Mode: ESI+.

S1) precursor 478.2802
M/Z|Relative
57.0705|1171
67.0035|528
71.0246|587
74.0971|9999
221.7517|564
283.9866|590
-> Low-mass fragments fit 74.0971 C4H12N+, 71.0246 C2H3N2O+, 57.0705 C4H9+. Observed at 524 s.

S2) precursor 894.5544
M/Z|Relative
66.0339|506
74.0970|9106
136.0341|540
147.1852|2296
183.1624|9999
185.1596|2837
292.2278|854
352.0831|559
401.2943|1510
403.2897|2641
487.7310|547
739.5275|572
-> Low-mass fragments fit 74.0970 C4H12N+, 66.0339 C4H4N+. Observed at 527 s.

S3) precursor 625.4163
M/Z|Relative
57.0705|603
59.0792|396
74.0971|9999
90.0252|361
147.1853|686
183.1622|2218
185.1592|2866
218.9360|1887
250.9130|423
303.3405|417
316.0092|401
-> Low-mass fragments fit 74.0971 C4H12N+, 57.0705 C4H9+. Observed at 532 s.

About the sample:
Source given for the study: environmental samples
Acquired on: Q Exactive
Material: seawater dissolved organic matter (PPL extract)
Method: LC-MS/MS positive mode, Q Exactive
Setting: CTD cast seawater
Dataset: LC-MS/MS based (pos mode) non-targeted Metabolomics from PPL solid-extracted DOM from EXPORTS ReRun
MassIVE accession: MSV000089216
